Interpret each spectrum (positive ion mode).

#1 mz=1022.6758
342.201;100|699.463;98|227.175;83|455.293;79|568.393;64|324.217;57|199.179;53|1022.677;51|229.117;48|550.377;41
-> [M+H]+ of C52H91N7O13; a weak lead is [Leu4]Surfactin, CC(C)CCCCCCCC1CC(=O)NC(CCC(=O)O)C(=O)NC(CC(C)C)C(=O)NC(CC(C)C)C(=O)NC(CC(C)C)C(=O)NC(CC(=O)O)C(=O)NC(CC(C)C)C(=O)NC(CC(C)C)C(=O)O1 or something close to it. Likely class: Peptidomimetics. Estimated probability 0.52. Observed at 7.5 min.
Assigned peaks: m/z 1022.677 C52H92N7O13+ precursor; m/z 227.175 C12H23N2O2+

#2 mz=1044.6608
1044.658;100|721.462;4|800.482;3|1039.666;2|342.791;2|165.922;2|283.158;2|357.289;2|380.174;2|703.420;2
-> Likely Surfactin B, CC(C)CCCCCCCCC1CC(=O)NC(CCC(=O)O)C(=O)NC(CC(C)C)C(=O)NC(CC(C)C)C(=O)NC(C(C)C)C(=O)NC(CC(=O)O)C(=O)NC(CC(C)C)C(=O)NC(CC(C)C)C(=O)O1 or a close isomer (C52H91N7O13, [M+Na]+). Likely class: Peptidomimetics. This scan alone may not settle the call. Estimated probability 0.76. Observed at 7.5 min.
Possible structures for C52H91N7O13 [M+Na]+ (probability): Surfactin B, CC(C)CCCCCCCCC1CC(=O)NC(CCC(=O)O)C(=O)NC(CC(C)C)C(=O)NC(CC(C)C)C(=O)NC(C(C)C)C(=O)NC(CC(=O)O)C(=O)NC(CC(C)C)C(=O)NC(CC(C)C)C(=O)O1: 0.42; Surfactin, CCCCCCCCCCCC1CC(=O)NC(CCC(=O)O)C(=O)NC(CC(C)C)C(=O)NC(CC(C)C)C(=O)NC(C(C)C)C(=O)NC(CC(=O)O)C(=O)NC(CC(C)C)C(=O)NC(CC(C)C)C(=O)O1: 0.04; other: 0.54

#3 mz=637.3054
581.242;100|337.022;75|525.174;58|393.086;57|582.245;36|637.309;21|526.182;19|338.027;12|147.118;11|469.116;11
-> Best ion formula, uncertain: C33H51O8P2+. Observed at 7.5 min.

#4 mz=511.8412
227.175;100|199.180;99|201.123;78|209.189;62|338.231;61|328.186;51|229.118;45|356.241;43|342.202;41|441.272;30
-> No formula scored well. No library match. Observed at 7.6 min.

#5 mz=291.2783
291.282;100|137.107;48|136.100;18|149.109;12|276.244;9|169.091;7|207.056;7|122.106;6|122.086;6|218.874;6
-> Candidate ion formulas, none certain: C19H35N2+ (42% of fragment height). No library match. Observed at 8.2 min.

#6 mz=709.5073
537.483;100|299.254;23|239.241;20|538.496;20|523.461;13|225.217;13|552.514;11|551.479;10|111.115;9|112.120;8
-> Ion C37H74O10P+, likely [M+H]+ of C37H73O10P; structure open. This scan alone may not settle the call. Estimated probability 0.73. Observed at 8.4 min.
Assigned peaks: m/z 551.479 C31H68O5P+

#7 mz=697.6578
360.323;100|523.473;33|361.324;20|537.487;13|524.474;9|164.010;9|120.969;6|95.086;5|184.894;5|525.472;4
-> Ion formula C44H86N2NaO2+; adduct and structure open. This scan alone may not settle the call. Estimated probability 0.95. Observed at 8.4 min.
Assigned peaks: m/z 361.324 C23H41N2O+; m/z 360.323 C22H43NNaO+; m/z 95.086 C7H11+

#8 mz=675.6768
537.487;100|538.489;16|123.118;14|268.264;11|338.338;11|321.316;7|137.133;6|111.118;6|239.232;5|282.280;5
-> Ion formula C44H87N2O2+; adduct and structure open. Some main peaks are unassigned, so the spectrum may be mixed. Observed at 8.5 min.

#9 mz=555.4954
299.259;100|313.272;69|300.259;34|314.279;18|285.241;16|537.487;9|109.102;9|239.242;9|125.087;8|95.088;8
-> Small ions: 109.102 C8H13+. No formula scored well. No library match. Observed at 9.1 min.

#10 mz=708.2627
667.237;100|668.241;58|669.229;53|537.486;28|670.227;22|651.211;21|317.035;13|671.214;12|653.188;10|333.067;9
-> No formula scored well. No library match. Observed at 9.4 min.

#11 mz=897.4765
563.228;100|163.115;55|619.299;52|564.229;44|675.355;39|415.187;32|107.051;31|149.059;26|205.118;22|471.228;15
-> Best ion formula, uncertain: C53H69O12+. Estimated probability 0.57. Observed at 9.7 min.
Assigned peaks: m/z 675.355 C40H51O9+; m/z 563.228 C32H35O9+; m/z 471.228 C23H35O10+; m/z 149.059 C9H9O2+; m/z 107.051 C7H7O+
Possible structures for C53H68O12 [M+H]+ (probability): CC(C)(C)c1cc(CCC(=O)OCC(COC(=O)CCc2ccc(O)cc2)(COC(=O)CCc2ccc(O)cc2)COC(=O)CCc2cc(C(C)(C)C)c(O)c(C(C)(C)C)c2)ccc1O (in silico): 0.14; other: 0.86

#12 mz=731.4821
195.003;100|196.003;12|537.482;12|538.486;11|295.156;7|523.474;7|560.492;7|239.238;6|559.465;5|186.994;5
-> Ion C37H73NaO10P+, likely [M+Na]+ of C37H73O10P; structure open. Likely class: Glycerophospholipids. Estimated probability 0.75. Observed at 10.0 min.
Assigned peaks: m/z 295.156 C16H23O5+; m/z 239.238 C16H31O+; m/z 195.003 C3H9NaO6P+

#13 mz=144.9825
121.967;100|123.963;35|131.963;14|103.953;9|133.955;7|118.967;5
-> Reads as inorganic or metal-containing ion. Estimated probability 0.80. Observed at 11.4 min.

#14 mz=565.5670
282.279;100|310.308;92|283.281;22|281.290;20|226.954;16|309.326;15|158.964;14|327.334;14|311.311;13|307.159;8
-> Best ion formula, uncertain: C36H73N2O2+. Observed at 11.5 min.

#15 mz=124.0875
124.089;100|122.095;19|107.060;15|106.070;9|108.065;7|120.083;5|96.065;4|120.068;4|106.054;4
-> Ion C6H10N3+, likely [M+H]+ of C6H9N3; structure open. Observed at 12.2 min.

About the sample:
Sample origin: Bacillus subtilis
Mass spectrometer: maXis
This injection: genotype: morphotype S; strain: EA-CB0015
Study: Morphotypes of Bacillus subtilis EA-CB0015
